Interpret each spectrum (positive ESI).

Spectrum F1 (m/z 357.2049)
357.2041/100 "C20H30NaO4+ (precursor)"
105.0336/13 "C7H5O+"
209.0794/12
91.0543/10 "C7H7+"
147.0805/9 "C10H11O+"
117.0703/9 "C9H9+"
129.0701/9 "C10H9+"
123.0419/7 "C5H8NaO2+"
133.0651/7 "C9H9O+"
81.0703/6 "C6H9+"
143.0858/6 "C11H11+"
339.1949/6 "C20H28NaO3+ loss of H2O"
95.0857/6 "C7H11+"
137.0578/6 "C6H10NaO2+"
What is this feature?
Likely formula C20H30O4 ([M+Na]+, ion C20H30NaO4+). Another ion of the same compound would help confirm this. It comes off at 4.3 min.

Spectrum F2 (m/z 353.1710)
353.1717/100 "C20H26NaO4+ (precursor)"
147.0805/23 "C10H11O+"
247.1271/16
93.0701/9 "C7H9+"
81.0701/8 "C6H9+"
91.0546/8 "C7H7+"
105.0336/8 "C7H5O+"
105.0701/7 "C8H9+"
107.0493/7 "C7H7O+"
123.0805/7 "C8H11O+"
95.0857/6 "C7H11+"
145.1014/6 "C11H13+"
117.0700/6 "C9H9+"
133.1012/6 "C10H13+"
Annotation?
Likely formula C20H26O4 ([M+Na]+, ion C20H26NaO4+). Another ion of the same compound would help confirm this. It comes off at 4.3 min.

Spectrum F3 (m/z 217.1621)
217.1624/100 "C12H25OS+ (precursor)"
97.1013/31 "C7H13+"
111.1170/23 "C8H15+"
83.0858/18 "C6H11+"
77.0059/14 "C2H5OS+"
135.0636/11
119.0527/9 "C5H11OS+ loss of C7H14"
105.0368/8 "C4H9OS+"
85.1014/7 "C6H13+"
134.0602/7
91.0213/7 "C3H7OS+"
133.0682/5 "C6H13OS+ loss of C6H12"
157.0650/3
95.0856/3 "C7H11+"
Annotation?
Tentative composition C12H25OS+. It comes off at 4.3 min.

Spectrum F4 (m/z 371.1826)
371.1829/100 "C20H28NaO5+ (precursor)"
117.0699/12 "C9H9+"
91.0545/11 "C7H7+"
123.0805/11 "C8H11O+"
105.0338/8 "C7H5O+"
143.0854/8 "C11H11+"
129.0697/7 "C10H9+"
141.0701/7 "C11H9+"
97.0649/6 "C6H9O+"
119.0857/6 "C9H11+"
265.0703/6
131.0857/5 "C10H11+"
107.0856/5 "C8H11+"
93.0701/5 "C7H9+"
What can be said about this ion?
Tentative composition C20H28NaO5+. Another ion of the same compound would help confirm this. It comes off at 4.4 min.

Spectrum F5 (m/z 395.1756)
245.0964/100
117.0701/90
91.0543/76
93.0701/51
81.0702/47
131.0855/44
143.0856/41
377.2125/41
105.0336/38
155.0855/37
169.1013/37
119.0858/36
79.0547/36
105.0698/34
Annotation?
Fragments with one fitting formula: 155.0855 C12H11+, 143.0856 C11H11+, 131.0855 C10H11+, 119.0858 C9H11+, 117.0701 C9H9+, 105.0698 C8H9+, 93.0701 C7H9+, 91.0543 C7H7+, 81.0702 C6H9+, 79.0547 C6H7+. Possible markers: 91.0543 (benzyl or tropylium). Ranked ion formulas (unconfirmed): C26H23N2O2+ 0.09. It comes off at 4.4 min.

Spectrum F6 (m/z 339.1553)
339.1551/100 "C19H24NaO4+ (precursor)"
233.1114/58
105.0336/39 "C7H5O+"
155.0858/30 "C12H11+"
141.0700/23 "C11H9+"
107.0494/19 "C7H7O+"
143.0869/18 "C11H11+"
209.0787/17 "C9H14NaO4+"
117.0702/17 "C9H9+"
91.0544/16 "C7H7+"
121.1015/14 "C9H13+"
129.0701/13 "C10H9+"
123.0806/12 "C8H11O+"
151.0328/12
Identity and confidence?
Tentative composition C19H24NaO4+. It comes off at 4.4 min.

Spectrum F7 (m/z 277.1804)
235.1697/100 "C15H23O2+ loss of C2H2O"
277.1803/85 "C17H25O3+ (precursor)"
179.1069/12 "C11H15O2+ loss of C6H10O"
Which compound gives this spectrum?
Likely formula C17H24O3 ([M+H]+, ion C17H25O3+). It comes off at 4.4 min.
Chance of each structure for C17H24O3 [M+H]+: (3,6-ditert-butyl-2-formylphenyl) acetate, CC(=O)Oc1c(C(C)(C)C)ccc(C(C)(C)C)c1C=O 9% | (2,6-ditert-butyl-4-formylphenyl) acetate, CC(=O)Oc1c(C(C)(C)C)cc(C=O)cc1C(C)(C)C 4% | CC(=O)OC=C1C=C(C(C)(C)C)C(=O)C(C(C)(C)C)=C1 3% | other 84%

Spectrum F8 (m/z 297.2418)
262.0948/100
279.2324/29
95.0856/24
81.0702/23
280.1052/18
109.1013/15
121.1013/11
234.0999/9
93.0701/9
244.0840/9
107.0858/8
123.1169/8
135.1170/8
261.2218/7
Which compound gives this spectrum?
Ion formula C18H33O3+; adduct and structure open. Much of the strong signal is not assigned to this ion. It comes off at 4.5 min.

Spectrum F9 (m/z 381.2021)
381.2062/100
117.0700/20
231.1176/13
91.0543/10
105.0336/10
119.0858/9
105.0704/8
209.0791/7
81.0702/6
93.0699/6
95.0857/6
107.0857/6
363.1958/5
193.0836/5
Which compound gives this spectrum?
Fragments with one fitting formula: 119.0858 C9H11+, 117.0700 C9H9+, 107.0857 C8H11+, 105.0704 C8H9+, 95.0857 C7H11+, 93.0699 C7H9+, 91.0543 C7H7+, 81.0702 C6H9+. Possible markers: 91.0543 (benzyl or tropylium). Ranked ion formulas (unconfirmed): C19H29N2O6+ 0.14. It comes off at 4.5 min.

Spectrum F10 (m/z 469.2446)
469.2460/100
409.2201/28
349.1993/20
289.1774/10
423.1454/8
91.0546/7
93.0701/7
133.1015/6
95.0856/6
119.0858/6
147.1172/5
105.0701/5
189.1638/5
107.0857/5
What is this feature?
Fragments with one fitting formula: 147.1172 C11H15+, 133.1015 C10H13+, 119.0858 C9H11+, 107.0857 C8H11+, 105.0701 C8H9+, 95.0856 C7H11+, 93.0701 C7H9+, 91.0546 C7H7+. Possible markers: 91.0546 (benzyl or tropylium). Ranked ion formulas (unconfirmed): C24H37O9+ 0.18. It comes off at 4.6 min.

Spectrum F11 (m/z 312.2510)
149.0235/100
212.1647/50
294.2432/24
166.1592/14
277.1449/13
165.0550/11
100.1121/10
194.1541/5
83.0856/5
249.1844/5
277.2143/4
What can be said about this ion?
Ion formula C18H34NO3+; adduct and structure open. It comes off at 4.8 min.

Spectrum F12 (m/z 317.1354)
317.1365/100 "C16H22NaO5+ (precursor)"
271.2057/38
131.0856/15 "C10H11+"
245.0788/12
276.1358/10
253.1948/9
299.1996/9
173.1324/8 "C13H17+"
197.1326/7 "C15H17+"
199.1477/7 "C15H19+"
215.1432/6 "C15H19O+"
143.0857/6 "C11H11+"
91.0543/5 "C7H7+"
105.0700/5 "C8H9+"
Identity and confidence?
Tentative composition C16H22NaO5+. It comes off at 4.8 min.

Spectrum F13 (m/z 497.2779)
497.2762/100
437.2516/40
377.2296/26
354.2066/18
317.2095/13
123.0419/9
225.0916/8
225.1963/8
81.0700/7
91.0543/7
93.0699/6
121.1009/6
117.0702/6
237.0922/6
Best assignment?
Fragments with one fitting formula: 117.0702 C9H9+, 93.0699 C7H9+, 91.0543 C7H7+, 81.0700 C6H9+. Possible markers: 91.0543 (benzyl or tropylium). It comes off at 4.8 min.

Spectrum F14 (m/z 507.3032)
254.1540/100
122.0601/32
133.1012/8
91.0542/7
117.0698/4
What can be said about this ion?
The ion at 254.1540 would be the monomer if this is a proton-bound dimer. Fragments with one fitting formula: 133.1012 C10H13+, 91.0542 C7H7+. It comes off at 4.9 min.

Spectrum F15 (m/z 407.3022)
390.2752/100 "C22H36N3O3+ loss of NH3"
376.2596/13 "C21H34N3O3+ loss of CH5N"
117.0697/6 "C9H9+"
91.0544/5 "C7H7+"
316.2021/4
Annotation?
Tentative composition C22H39N4O3+. It comes off at 4.9 min.

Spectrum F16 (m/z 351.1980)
351.1951/100 "C18H32NaO3S+ (precursor)"
293.1354/11
117.0700/10 "C9H9+"
91.0544/8 "C7H7+"
303.2293/8 "C18H32NaO2+ loss of OS"
105.0701/8 "C8H9+"
333.1837/7 "C18H30NaO2S+ loss of H2O"
129.0699/6 "C10H9+"
100.1122/6
105.0337/5 "C7H5O+"
95.0856/5 "C7H11+"
131.0859/5 "C10H11+"
81.0700/4 "C6H9+"
317.2115/4 "C18H30NaO3+ loss of H2S"
What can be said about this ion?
Tentative composition C18H32NaO3S+. Another ion of the same compound would help confirm this. It comes off at 4.9 min.

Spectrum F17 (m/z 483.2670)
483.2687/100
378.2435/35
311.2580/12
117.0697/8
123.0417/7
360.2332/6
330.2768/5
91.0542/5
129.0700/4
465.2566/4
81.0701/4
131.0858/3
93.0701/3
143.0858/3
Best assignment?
Mass differences fit H2O to 465.2566. Fragments with one fitting formula: 143.0858 C11H11+, 131.0858 C10H11+, 129.0700 C10H9+, 93.0701 C7H9+, 91.0542 C7H7+, 81.0701 C6H9+. It comes off at 5.0 min.

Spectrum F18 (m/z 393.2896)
376.2597/100 "C21H34N3O3+ loss of NH3"
309.2002/16
375.2472/14
302.1864/6
308.1971/5 "C16H26N3O3+ loss of C5H11N"
Annotation?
Tentative composition C21H37N4O3+. It comes off at 5.0 min.
Chance of each structure for C21H33N3O3 [M+NH4]+: CC(C)(C)C(=O)Nc1cc(NC(=O)C(C)(C)C)cc(NC(=O)C(C)(C)C)c1 35% | N-[3,5-bis(3-methylbutanoylamino)phenyl]-3-methylbutanamide, CC(C)CC(=O)Nc1cc(NC(=O)CC(C)C)cc(NC(=O)CC(C)C)c1 18% | other 47%

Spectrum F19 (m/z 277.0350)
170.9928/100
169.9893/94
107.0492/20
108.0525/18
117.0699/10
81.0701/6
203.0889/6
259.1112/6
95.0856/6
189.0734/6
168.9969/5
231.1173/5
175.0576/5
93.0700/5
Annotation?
Fragments with one fitting formula: 117.0699 C9H9+. Ranked ion formulas (unconfirmed): C10H13O7S+ 0.11. It comes off at 5.1 min.

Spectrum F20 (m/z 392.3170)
392.3162/100 "C24H42NO3+ (precursor)"
128.1071/21 "C7H14NO+"
156.1385/16 "C9H18NO+"
86.0602/6 "C4H8NO+"
142.1227/6 "C8H16NO+"
100.1121/6 "C6H14N+"
114.0914/5 "C6H12NO+"
105.0336/4 "C7H5O+"
261.2214/3 "C18H29O+"
374.3058/3 "C24H40NO2+ loss of H2O"
115.0992/3
85.1013/3 "C6H13+"
131.0942/3
130.0865/3 "C6H12NO2+"
Best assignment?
Tentative composition C24H42NO3+. It comes off at 5.1 min.

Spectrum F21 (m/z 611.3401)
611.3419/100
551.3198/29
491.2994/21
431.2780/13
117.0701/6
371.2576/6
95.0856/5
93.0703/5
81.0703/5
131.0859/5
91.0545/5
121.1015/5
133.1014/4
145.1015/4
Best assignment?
Mass differences fit C2H4O2 to 551.3198, C6H12O6 to 431.2780. Fragments with one fitting formula: 145.1015 C11H13+, 133.1014 C10H13+, 131.0859 C10H11+, 121.1015 C9H13+, 117.0701 C9H9+, 95.0856 C7H11+, 93.0703 C7H9+, 91.0545 C7H7+, 81.0703 C6H9+. Possible markers: 91.0545 (benzyl or tropylium). Ranked ion formulas (unconfirmed): C32H51O11+ 0.13. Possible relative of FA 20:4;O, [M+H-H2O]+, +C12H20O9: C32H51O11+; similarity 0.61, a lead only. It comes off at 5.2 min.

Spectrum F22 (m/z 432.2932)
432.2924/100 "C22H42NO7+ (precursor)"
384.3237/14
217.1953/11 "C16H25+"
414.2801/11
167.9937/10
235.2056/9 "C16H27O+"
322.1812/9
295.2271/7 "C18H31O3+"
117.0699/7 "C9H9+"
95.0855/7 "C7H11+"
121.1012/6 "C9H13+"
119.0855/5 "C9H11+"
107.0856/5 "C8H11+"
91.0544/5 "C7H7+"
Best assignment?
Likely formula C22H38O7 ([M+NH4]+, ion C22H42NO7+). A better scan would help confirm this. It comes off at 5.2 min.

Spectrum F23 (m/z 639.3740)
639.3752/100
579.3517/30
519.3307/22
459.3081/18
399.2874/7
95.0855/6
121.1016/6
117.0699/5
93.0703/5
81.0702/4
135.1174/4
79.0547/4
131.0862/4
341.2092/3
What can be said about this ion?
Mass differences fit C2H4O2 to 579.3517, C6H12O6 to 459.3081. Fragments with one fitting formula: 135.1174 C10H15+, 131.0862 C10H11+, 121.1016 C9H13+, 117.0699 C9H9+, 95.0855 C7H11+, 93.0703 C7H9+, 81.0702 C6H9+, 79.0547 C6H7+. Ranked ion formulas (unconfirmed): C34H55O11+ 0.17. It comes off at 5.3 min.

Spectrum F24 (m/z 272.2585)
272.2586/100 "C16H34NO2+ (precursor)"
244.2637/55 "C15H34NO+ loss of CO"
122.0601/36
254.2481/27 "C16H32NO+ loss of H2O"
90.0551/16 "C3H8NO2+"
95.0856/11 "C7H11+"
85.1013/8 "C6H13+"
81.0700/5 "C6H9+"
79.0546/4 "C6H7+"
83.0856/4 "C6H11+"
105.0337/4
109.1011/3 "C8H13+"
255.1228/3
111.0444/2
Which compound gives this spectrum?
Tentatively the lipid NAE 14:0 (C16H33NO2, [M+H]+). It comes off at 5.3 min.

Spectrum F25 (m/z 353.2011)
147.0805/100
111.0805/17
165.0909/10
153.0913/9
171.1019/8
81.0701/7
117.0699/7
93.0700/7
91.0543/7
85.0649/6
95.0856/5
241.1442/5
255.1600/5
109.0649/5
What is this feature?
Fragments with one fitting formula: 117.0699 C9H9+, 95.0856 C7H11+, 93.0700 C7H9+, 91.0543 C7H7+, 81.0701 C6H9+. It comes off at 5.4 min.

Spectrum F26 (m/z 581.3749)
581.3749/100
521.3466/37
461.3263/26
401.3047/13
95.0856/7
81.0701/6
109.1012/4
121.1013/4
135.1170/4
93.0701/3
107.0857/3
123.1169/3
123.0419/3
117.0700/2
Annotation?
Fragments with one fitting formula: 135.1170 C10H15+, 123.1169 C9H15+, 121.1013 C9H13+, 117.0700 C9H9+, 109.1012 C8H13+, 107.0857 C8H11+, 95.0856 C7H11+, 93.0701 C7H9+, 81.0701 C6H9+. It comes off at 5.5 min.

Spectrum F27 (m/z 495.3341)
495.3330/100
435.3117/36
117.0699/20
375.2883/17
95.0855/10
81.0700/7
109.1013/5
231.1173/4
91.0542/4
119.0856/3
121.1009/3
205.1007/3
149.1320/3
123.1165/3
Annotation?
Mass differences fit C2H4O2 to 435.3117. Fragments with one fitting formula: 119.0856 C9H11+, 117.0699 C9H9+, 109.1013 C8H13+, 95.0855 C7H11+, 91.0542 C7H7+, 81.0700 C6H9+. Ranked ion formulas (unconfirmed): C28H47O7+ 0.20. It comes off at 5.5 min.

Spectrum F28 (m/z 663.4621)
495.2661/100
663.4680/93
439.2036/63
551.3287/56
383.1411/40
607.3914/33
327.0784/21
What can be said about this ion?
Ion formula C33H68NaO11+; adduct and structure open. Another ion of the same compound would help confirm this. Much of the strong signal is not assigned to this ion. It comes off at 5.6 min.

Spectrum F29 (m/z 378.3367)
100.1121/100 "C6H14N+"
378.3370/78 "C24H44NO2+ (precursor)"
83.0857/11 "C6H11+"
95.0856/7 "C7H11+"
121.1012/6 "C9H13+"
81.0701/5 "C6H9+"
279.2322/5 "C18H31O2+ loss of C6H13N"
135.1169/4 "C10H15+"
What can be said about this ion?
Likely formula C24H43NO2 ([M+H]+, ion C24H44NO2+). It comes off at 5.6 min.

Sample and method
Organism or sample type: Marinobacter
Instrument: Q Exactive
Preparation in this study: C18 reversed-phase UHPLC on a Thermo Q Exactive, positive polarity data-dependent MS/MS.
Study: Bacterial inhibitory zone exp 20190118
Accession: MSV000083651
